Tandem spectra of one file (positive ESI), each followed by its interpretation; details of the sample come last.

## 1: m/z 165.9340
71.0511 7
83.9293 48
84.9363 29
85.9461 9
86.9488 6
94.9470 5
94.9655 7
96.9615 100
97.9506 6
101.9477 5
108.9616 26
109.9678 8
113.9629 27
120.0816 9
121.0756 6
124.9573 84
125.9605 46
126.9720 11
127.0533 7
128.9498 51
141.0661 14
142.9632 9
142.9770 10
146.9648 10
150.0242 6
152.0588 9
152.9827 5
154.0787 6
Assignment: Likely inorganic or metal-containing ion. Observed at 4.4 min.

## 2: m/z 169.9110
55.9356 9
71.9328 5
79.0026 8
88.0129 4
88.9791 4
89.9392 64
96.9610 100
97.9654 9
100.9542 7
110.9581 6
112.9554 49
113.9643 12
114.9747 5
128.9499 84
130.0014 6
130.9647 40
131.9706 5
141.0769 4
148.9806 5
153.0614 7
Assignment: Likely inorganic or metal-containing ion. Observed at 4.4 min.

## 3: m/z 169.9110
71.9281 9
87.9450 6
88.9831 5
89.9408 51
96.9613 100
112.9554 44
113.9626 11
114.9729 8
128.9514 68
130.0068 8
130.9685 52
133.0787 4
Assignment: Likely inorganic or metal-containing ion. Observed at 4.4 min.

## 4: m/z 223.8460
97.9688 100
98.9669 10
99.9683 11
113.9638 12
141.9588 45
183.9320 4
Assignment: Likely inorganic or metal-containing ion. Observed at 4.4 min.

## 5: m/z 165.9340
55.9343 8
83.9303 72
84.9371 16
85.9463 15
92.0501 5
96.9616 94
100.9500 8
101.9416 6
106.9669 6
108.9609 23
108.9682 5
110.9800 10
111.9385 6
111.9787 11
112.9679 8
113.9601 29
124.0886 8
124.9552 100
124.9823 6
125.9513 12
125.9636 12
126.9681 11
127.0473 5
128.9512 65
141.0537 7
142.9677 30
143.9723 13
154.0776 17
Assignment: Likely inorganic or metal-containing ion. Observed at 4.4 min.

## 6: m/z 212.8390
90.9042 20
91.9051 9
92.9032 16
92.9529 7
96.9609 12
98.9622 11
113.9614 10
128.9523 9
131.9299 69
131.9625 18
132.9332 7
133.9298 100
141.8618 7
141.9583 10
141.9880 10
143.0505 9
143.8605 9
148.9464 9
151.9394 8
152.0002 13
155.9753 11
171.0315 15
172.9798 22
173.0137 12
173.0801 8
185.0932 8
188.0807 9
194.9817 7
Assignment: Likely inorganic or metal-containing ion. Observed at 4.4 min.

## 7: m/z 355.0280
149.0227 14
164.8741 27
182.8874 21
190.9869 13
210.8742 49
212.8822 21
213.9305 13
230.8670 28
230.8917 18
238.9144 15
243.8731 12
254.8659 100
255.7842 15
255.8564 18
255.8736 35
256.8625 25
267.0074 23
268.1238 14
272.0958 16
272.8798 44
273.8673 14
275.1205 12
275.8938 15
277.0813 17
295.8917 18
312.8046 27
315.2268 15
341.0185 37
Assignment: Likely inorganic or metal-containing ion. Observed at 4.4 min.

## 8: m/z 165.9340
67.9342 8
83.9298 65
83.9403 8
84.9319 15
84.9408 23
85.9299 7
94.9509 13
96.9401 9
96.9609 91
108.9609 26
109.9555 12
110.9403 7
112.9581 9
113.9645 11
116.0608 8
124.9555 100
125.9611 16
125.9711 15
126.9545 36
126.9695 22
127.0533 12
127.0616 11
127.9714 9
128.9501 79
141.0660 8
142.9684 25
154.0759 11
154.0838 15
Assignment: Likely inorganic or metal-containing ion. This scan alone may not settle the call. Observed at 4.4 min.

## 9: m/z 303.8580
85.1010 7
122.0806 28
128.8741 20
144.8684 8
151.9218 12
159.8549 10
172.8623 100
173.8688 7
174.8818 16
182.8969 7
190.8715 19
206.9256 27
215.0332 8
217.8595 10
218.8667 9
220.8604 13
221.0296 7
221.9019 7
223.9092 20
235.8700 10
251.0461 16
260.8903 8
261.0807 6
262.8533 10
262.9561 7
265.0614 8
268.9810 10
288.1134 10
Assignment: Likely inorganic or metal-containing ion. Observed at 4.4 min.

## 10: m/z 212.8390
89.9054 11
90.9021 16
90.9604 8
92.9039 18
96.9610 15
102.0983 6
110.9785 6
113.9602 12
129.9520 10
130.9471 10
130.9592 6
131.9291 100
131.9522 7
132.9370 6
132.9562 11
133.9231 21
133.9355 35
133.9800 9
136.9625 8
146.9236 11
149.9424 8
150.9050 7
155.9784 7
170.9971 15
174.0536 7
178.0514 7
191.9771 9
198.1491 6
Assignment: Likely inorganic or metal-containing ion. Observed at 4.4 min.

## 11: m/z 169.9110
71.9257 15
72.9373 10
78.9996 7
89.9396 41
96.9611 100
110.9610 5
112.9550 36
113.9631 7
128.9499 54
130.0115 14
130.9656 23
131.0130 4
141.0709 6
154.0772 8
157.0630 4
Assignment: Likely inorganic or metal-containing ion. Observed at 4.4 min.

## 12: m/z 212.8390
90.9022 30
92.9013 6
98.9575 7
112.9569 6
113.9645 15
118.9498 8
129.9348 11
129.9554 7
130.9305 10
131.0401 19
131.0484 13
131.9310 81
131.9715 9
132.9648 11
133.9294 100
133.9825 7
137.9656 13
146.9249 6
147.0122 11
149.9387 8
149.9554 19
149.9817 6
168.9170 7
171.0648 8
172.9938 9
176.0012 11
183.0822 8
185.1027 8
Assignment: Likely inorganic or metal-containing ion. Observed at 4.4 min.

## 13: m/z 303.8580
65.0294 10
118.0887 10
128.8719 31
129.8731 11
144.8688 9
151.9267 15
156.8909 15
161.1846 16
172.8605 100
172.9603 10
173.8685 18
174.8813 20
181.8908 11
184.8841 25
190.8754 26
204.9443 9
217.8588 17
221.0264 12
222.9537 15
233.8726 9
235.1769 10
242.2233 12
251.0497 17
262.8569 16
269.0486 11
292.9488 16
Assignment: Likely inorganic or metal-containing ion. Observed at 4.4 min.

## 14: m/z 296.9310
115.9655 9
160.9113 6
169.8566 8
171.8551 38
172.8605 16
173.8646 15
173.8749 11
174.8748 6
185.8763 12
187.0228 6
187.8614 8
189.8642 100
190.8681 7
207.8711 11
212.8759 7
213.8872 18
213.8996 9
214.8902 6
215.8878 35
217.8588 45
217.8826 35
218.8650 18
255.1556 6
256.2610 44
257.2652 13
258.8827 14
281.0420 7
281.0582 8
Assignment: Likely inorganic or metal-containing ion. Observed at 4.4 min.

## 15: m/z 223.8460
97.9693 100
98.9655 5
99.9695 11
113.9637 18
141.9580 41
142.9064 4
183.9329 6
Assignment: Likely inorganic or metal-containing ion. Observed at 4.4 min.

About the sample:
Instrument: Xevo TQ MS
Run type: blank
Data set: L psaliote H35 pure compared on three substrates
